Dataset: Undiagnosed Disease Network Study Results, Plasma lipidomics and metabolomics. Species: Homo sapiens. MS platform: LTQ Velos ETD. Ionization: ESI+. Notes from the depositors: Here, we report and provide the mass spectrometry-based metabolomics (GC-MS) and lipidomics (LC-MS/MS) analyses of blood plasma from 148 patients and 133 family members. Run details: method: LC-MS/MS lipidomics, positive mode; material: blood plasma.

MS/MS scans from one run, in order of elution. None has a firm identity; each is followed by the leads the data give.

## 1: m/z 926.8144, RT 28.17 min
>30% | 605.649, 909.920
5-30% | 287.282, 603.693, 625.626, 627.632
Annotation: The ion is C59H108NO6+.

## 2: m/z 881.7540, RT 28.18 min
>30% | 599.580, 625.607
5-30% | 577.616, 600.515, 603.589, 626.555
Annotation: The ion is C55H102NaO6+. This scan alone may not settle the call.

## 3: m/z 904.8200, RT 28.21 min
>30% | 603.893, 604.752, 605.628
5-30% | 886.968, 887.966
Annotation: Ion formula probably C57H108NO6+. What was isolated is the M+2 isotope of that ion.

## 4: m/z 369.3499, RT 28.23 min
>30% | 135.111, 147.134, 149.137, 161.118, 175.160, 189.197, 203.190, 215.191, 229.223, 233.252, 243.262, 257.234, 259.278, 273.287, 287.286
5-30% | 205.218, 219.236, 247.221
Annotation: The ion is C27H45+. This scan alone may not settle the call. Much of the strong signal is not assigned to this ion.

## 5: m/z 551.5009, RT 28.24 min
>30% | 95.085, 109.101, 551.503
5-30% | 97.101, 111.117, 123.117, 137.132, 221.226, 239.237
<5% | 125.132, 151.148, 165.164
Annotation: The ion is C35H67O4+. Class: Glycerolipids.
Peaks: 95.085 = C7H11+ | 97.101 = C7H13+ | 109.101 = C8H13+ | 111.117 = C8H15+ | 123.117 = C9H15+ | 125.132 = C9H17+ | 137.132 = C10H17+ | 151.148 = C11H19+ | 165.164 = C12H21+ | 221.226 = C16H29+ | 239.237 = C16H31O+ | 551.503 = C35H67O4+ precursor

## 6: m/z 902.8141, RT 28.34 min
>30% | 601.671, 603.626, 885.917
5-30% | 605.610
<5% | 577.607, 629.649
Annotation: The ion is C57H108NO6+. This scan alone may not settle the call.

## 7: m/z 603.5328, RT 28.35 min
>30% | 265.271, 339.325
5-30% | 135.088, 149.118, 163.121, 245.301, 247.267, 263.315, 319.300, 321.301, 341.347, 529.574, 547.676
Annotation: Ion formula probably C39H71O4+.

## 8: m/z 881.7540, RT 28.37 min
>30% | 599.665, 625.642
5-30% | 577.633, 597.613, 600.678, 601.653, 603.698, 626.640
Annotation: The ion is C55H102NaO6+. This scan alone may not settle the call.

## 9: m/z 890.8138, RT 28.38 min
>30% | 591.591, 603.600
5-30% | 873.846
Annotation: The ion is C56H108NO6+. Class: Glycerolipids. This scan alone may not settle the call.

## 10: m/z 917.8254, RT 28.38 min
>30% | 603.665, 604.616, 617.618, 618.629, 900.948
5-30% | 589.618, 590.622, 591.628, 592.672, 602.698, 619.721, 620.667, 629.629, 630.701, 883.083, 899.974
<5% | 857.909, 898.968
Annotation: Ion formula probably C57H109N2O6+. Another ion of the same compound would help confirm this.
Peaks: 590.622 = C40H80NO+ | 592.672 = C41H86N+ | 620.667 = C42H86NO+

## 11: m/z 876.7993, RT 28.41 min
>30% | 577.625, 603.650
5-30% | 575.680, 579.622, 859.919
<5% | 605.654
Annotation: Ion formula probably C55H106NO6+.
Peaks: 577.625 = C40H81O+

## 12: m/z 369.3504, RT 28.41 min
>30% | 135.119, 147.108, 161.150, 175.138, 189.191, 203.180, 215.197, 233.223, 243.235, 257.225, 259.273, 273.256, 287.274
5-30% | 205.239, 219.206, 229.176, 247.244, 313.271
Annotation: Ion formula probably C27H45+. This scan alone may not settle the call. Much of the strong signal is not assigned to this ion.

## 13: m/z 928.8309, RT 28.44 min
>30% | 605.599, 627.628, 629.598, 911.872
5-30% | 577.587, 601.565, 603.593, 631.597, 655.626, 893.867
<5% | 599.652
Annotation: Ion formula probably C59H110NO6+.

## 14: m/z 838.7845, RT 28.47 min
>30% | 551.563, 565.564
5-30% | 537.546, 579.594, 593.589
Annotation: Ion formula probably C52H104NO6+.

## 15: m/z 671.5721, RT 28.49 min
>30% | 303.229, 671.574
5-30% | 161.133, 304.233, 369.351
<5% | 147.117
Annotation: Tentatively the lipid CE 18:2 (C45H76O2, [M+Na]+).
Peaks: 147.117 = C11H15+ | 161.133 = C12H17+ | 303.229 = C18H32NaO2+ | 369.351 = C27H45+ | 671.574 = C45H76NaO2+ precursor

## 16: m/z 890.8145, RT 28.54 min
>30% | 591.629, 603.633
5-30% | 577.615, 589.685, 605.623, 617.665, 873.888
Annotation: The ion is C56H108NO6+. Class: Glycerolipids. This scan alone may not settle the call.
Peaks: 605.623 = C41H81O2+

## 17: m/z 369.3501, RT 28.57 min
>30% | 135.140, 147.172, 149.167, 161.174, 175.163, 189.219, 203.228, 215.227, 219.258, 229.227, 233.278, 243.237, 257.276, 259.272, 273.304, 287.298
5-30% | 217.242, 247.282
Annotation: The ion is C27H45+. This scan alone may not settle the call. Much of the strong signal is not assigned to this ion.

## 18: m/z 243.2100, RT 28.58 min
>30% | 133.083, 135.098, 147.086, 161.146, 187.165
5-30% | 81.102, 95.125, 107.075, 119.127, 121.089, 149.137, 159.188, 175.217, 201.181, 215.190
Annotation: The ion is C18H27+. This scan alone may not settle the call. Much of the strong signal is not assigned to this ion.

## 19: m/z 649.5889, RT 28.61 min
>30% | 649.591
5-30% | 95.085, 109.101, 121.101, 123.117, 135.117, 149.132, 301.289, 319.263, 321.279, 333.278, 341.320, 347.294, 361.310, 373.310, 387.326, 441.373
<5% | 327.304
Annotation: Tentatively the lipid CE 18:2 (C45H76O2, [M+H]+).
Peaks: 95.085 = C7H11+ | 109.101 = C8H13+ | 121.101 = C9H13+ | 123.117 = C9H15+ | 135.117 = C10H15+ | 149.132 = C11H17+ | 301.289 = C22H37+ | 319.263 = C21H35O2+ | 321.279 = C21H37O2+ | 327.304 = C24H39+ | 333.278 = C22H37O2+ | 341.320 = C25H41+ | 347.294 = C23H39O2+ | 361.310 = C24H41O2+ | 373.310 = C25H41O2+ | 387.326 = C26H43O2+ | 441.373 = C30H49O2+ | 649.591 = C45H77O2+ precursor

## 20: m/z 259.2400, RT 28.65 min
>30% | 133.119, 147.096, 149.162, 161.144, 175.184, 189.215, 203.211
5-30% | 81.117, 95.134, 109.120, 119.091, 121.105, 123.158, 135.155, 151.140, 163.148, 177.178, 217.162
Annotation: The ion is C19H31+. This scan alone may not settle the call. Much of the strong signal is not assigned to this ion.

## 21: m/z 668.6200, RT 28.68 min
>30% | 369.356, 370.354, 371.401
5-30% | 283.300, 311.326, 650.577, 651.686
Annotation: Ion formula probably C41H82NO5+. This scan alone may not settle the call.

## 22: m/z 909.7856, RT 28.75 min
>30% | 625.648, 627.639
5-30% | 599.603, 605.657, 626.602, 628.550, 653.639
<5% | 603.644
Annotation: Ion C57H106NaO6+, likely [M+Na]+ of C57H106O6; structure open. Class: Glycerolipids. This scan alone may not settle the call.
Peaks: 603.644 = C42H83O+ | 605.657 = C42H85O+ | 625.648 = C41H85O3+ | 627.639 = C42H84NaO+

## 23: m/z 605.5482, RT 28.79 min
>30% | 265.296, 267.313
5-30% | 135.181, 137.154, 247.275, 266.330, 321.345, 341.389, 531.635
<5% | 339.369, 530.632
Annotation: The ion is C39H73O4+. This scan alone may not settle the call.

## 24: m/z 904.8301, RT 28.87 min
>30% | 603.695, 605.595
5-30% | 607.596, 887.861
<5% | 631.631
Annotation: The ion is C57H110NO6+. This scan alone may not settle the call.

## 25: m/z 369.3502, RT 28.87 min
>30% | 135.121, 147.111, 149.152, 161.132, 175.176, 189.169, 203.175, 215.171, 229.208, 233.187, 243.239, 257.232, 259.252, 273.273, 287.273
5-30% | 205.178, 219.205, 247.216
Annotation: Ion formula probably C27H45+. This scan alone may not settle the call. Much of the strong signal is not assigned to this ion.
